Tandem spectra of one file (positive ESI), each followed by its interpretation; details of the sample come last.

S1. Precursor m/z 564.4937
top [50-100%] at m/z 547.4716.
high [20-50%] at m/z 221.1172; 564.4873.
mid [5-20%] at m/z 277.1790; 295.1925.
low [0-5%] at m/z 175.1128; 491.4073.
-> Ranked ion formulas (unconfirmed): C35H66NO4+ 0.20. Retention 7.2 min.

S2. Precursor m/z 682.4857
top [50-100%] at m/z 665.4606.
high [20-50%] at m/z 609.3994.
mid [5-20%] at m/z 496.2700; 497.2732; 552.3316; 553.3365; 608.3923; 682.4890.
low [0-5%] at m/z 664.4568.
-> Mass differences fit NH3 to 665.4606. Ranked ion formulas (unconfirmed): C38H68NO9+ 0.22. Retention 7.6 min.

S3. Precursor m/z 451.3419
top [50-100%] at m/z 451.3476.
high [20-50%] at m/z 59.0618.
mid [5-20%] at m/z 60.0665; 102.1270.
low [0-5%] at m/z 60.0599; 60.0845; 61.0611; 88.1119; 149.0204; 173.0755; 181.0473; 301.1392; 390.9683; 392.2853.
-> Small ions: 102.1270 C6H16N+, 88.1119 C5H14N+, 59.0618 C2H7N2+. Retention 8.0 min.

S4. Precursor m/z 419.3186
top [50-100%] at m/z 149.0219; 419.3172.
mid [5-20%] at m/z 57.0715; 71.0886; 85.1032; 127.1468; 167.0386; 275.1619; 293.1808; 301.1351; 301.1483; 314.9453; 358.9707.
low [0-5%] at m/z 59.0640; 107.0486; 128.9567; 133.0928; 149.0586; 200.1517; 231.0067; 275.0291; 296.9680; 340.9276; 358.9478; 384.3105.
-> Tentative composition C26H43O4+. The call may need more than this one scan. Confidence 0.66. Retention 8.2 min.
Peaks: 57.0715 = C4H9+; 127.1468 = C9H19+; 149.0219 = C8H5O3+; 149.0586 = C9H9O2+; 275.1619 = C17H23O3+; 419.3172 = C26H43O4+ (precursor)
Possible structures for C26H42O4 [M+H]+ (probability): Diisononyl phthalate, CC(C)CCCCCCOC(=O)c1ccccc1C(=O)OCCCCCCC(C)C, p=0.25; Bis(3,5,5-trimethylhexyl) phthalate, CC(CCOC(=O)c1ccccc1C(=O)OCCC(C)CC(C)(C)C)CC(C)(C)C, p=0.05; Dinonyl phthalate, CCCCCCCCCOC(=O)c1ccccc1C(=O)OCCCCCCCCC, p=0.03; none of these, p=0.67

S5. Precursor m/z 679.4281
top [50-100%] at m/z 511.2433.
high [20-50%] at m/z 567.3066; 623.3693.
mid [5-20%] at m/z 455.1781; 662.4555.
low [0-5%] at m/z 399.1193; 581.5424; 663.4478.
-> Mass differences fit C4H8 to 623.3693. Ranked ion formulas (unconfirmed): C34H63O13+ 0.29. Retention 8.3 min.

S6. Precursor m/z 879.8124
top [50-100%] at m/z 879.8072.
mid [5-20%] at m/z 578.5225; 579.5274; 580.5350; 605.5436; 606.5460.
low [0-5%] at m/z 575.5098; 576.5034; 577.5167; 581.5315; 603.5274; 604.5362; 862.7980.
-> Tentative composition C54H107N2O6+. This ion alone may not settle the call. Confidence 0.89. Retention 10.6 min.
Peaks: 580.5350 = C36H70NO4+; 603.5274 = C34H71N2O6+; 606.5460 = C38H72NO4+; 879.8072 = C54H107N2O6+ (precursor)

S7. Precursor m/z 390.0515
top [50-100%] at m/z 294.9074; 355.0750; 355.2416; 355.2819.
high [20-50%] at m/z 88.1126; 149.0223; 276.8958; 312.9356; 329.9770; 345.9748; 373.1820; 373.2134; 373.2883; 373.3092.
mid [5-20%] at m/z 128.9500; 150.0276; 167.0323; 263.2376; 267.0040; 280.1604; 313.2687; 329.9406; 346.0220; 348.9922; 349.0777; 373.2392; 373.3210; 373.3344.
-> Small ions: 88.1126 C5H14N+. Retention 10.9 min.

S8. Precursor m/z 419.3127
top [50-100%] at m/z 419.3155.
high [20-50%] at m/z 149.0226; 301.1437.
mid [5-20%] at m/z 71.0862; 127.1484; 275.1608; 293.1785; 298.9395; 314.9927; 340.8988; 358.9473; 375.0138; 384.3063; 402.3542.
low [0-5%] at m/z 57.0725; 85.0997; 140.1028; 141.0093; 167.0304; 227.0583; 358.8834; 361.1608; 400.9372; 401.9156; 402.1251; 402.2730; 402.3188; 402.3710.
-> Tentative composition C26H43O4+. The call may need more than this one scan. Retention 11.1 min.

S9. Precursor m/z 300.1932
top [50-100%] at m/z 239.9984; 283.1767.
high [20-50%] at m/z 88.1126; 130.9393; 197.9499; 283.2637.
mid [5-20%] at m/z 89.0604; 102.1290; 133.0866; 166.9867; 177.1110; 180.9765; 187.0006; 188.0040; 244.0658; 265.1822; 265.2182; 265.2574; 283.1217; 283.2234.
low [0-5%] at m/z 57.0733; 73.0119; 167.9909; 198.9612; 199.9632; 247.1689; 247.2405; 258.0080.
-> Small ions: 102.1290 C6H16N+, 89.0604 C4H9O2+, 88.1126 C5H14N+. Retention 11.5 min.

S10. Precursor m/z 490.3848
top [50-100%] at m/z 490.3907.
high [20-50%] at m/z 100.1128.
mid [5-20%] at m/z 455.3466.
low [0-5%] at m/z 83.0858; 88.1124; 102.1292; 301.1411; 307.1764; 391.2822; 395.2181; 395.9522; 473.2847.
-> Ion C30H52NO4+, likely [M+H]+ of C30H51NO4; structure open. Confidence 0.83. Retention 11.7 min.
Peaks: 83.0858 = C6H11+; 88.1124 = C5H14N+; 100.1128 = C6H14N+; 102.1292 = C6H16N+; 455.3466 = C30H47O3+ (H2O + NH3 lost); 490.3907 = C30H52NO4+ (precursor)

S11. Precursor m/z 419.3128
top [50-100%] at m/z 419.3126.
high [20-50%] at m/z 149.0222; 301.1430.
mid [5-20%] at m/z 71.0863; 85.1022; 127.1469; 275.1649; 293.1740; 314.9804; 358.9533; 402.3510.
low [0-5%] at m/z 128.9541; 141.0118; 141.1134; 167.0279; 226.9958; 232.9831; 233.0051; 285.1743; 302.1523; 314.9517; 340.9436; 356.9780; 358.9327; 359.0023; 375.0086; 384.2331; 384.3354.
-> Small ions: 127.1469 C9H19+, 85.1022 C6H13+, 71.0863 C5H11+. Retention 11.7 min.

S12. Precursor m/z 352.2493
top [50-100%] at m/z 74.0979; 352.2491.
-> The ion is C20H34NO4+. This scan alone may not settle the call. Confidence 0.93. Retention 12.4 min.
Peaks: 74.0979 = C4H12N+; 352.2491 = C20H34NO4+ (precursor)

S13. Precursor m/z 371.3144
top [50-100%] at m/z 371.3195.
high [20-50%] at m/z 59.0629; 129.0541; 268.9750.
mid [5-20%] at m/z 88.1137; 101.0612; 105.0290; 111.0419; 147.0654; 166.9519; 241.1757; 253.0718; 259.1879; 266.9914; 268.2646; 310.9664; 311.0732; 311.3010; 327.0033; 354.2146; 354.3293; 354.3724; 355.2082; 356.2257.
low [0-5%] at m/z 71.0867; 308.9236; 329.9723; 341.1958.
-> Tentative composition C22H43O4+. This scan alone may not settle the call. Retention 12.4 min.

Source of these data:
Organism or sample type: Homo sapiens
This injection: method: reversed-phase LC-MS positive mode QTOF; clinical group: diabetic; material: plasma; neuropathy: absent
Data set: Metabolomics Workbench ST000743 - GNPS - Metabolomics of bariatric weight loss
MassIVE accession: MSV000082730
